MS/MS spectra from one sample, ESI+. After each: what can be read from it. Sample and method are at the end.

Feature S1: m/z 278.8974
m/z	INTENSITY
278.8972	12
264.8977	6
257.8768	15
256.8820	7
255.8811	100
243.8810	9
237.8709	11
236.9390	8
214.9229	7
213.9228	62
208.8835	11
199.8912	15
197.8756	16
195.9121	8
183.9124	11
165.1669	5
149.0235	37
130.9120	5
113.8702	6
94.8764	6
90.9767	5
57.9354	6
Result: Reads as inorganic or metal-containing ion. It comes off at 3.7 min.

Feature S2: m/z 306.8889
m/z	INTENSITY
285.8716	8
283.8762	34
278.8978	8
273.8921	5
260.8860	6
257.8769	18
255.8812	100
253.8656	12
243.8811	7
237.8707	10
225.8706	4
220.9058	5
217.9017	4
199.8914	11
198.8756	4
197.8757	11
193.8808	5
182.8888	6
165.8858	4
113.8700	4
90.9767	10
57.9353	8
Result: Reads as inorganic or metal-containing ion. It comes off at 4.2 min.

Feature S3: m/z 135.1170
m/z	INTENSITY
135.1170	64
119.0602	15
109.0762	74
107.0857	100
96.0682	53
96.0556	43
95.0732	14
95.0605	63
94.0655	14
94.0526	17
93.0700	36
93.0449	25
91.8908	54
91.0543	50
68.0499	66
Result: The ion is C10H15+. A better scan would help confirm this. It comes off at 6.7 min.

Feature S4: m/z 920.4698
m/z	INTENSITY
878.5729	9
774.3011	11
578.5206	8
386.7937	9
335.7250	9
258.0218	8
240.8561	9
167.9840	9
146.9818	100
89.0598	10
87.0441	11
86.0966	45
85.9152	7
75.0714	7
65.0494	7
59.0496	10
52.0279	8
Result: By mass alone: 89.0598 C4H9O2+, 87.0441 C4H7O2+, 86.0966 C5H12N+, 59.0496 C3H7O+. Possible markers: 86.0966 (leucine or isoleucine immonium). No confident formula. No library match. It comes off at 6.7 min.

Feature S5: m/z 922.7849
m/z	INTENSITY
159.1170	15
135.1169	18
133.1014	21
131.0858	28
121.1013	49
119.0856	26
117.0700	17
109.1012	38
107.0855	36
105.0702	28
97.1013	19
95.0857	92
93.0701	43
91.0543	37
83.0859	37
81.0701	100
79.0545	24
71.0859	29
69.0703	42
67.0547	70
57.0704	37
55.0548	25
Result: Ion formula probably C59H104NO6+. It comes off at 7.7 min.
Annotated peaks: 159.1170 C12H15+; 135.1169 C10H15+; 133.1014 C10H13+; 131.0858 C10H11+; 121.1013 C9H13+; 119.0856 C9H11+; 117.0700 C9H9+; 109.1012 C8H13+; 107.0855 C8H11+; 105.0702 C8H9+; 97.1013 C7H13+; 95.0857 C7H11+; 93.0701 C7H9+; 91.0543 C7H7+; 83.0859 C6H11+; 81.0701 C6H9+; 79.0545 C6H7+; 71.0859 C5H11+; 69.0703 C5H9+; 67.0547 C5H7+; 57.0704 C4H9+; 55.0548 C4H7+

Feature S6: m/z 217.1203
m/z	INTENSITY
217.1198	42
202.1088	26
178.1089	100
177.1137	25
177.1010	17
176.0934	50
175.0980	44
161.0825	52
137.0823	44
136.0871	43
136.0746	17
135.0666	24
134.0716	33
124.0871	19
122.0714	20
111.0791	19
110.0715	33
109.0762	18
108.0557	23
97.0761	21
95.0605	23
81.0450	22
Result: Ion formula probably C10H13N6+. It comes off at 7.8 min.
Annotated peaks: 217.1198 C10H13N6+ precursor; 178.1089 C8H12N5+ loss of C2HN; 177.1010 C8H11N5+•; 176.0934 C8H10N5+ loss of C2H3N; 175.0980 C9H11N4+ loss of CH2N2; 161.0825 C8H9N4+ loss of C2H4N2; 137.0823 C6H9N4+ loss of C4H4N2; 136.0871 C7H10N3+ loss of C3H3N3; 136.0746 C6H8N4+•; 135.0666 C6H7N4+ loss of C4H6N2; 134.0716 C7H8N3+ loss of C3H5N3; 124.0871 C6H10N3+ loss of C4H3N3; 122.0714 C6H8N3+ loss of C4H5N3; 110.0715 C5H8N3+; 109.0762 C6H9N2+; 108.0557 C5H6N3+; 97.0761 C5H9N2+; 95.0605 C5H7N2+; 81.0450 C4H5N2+

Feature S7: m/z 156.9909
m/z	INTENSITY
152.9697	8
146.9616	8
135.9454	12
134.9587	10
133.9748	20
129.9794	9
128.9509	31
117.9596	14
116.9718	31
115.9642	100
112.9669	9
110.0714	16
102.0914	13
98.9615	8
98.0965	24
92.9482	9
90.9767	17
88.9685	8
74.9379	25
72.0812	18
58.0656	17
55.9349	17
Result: Reads as inorganic or metal-containing ion. It comes off at 8.2 min.

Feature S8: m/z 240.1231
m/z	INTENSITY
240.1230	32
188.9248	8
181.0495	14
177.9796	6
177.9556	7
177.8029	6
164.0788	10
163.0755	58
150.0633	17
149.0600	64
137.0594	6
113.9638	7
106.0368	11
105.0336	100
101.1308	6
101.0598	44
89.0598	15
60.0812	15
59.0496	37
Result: Ion formula probably C12H18NO4+. This ion alone may not settle the call. It comes off at 9.8 min.
Annotated peaks: 240.1230 C12H18NO4+ precursor; 181.0495 C9H9O4+ loss of C3H9N; 163.0755 C10H11O2+ loss of C2H7NO2; 149.0600 C9H9O2+ loss of C3H9NO2; 137.0594 C8H9O2+; 105.0336 C7H5O+; 101.0598 C5H9O2+; 89.0598 C4H9O2+; 60.0812 C3H10N+; 59.0496 C3H7O+

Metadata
Source: Mus musculus
Mass spectrometer: Q Exactive
Sample metadata: method: C18 positive mode DDA Q Exactive
Dataset: Maternal Infant Mouse Antibiotics
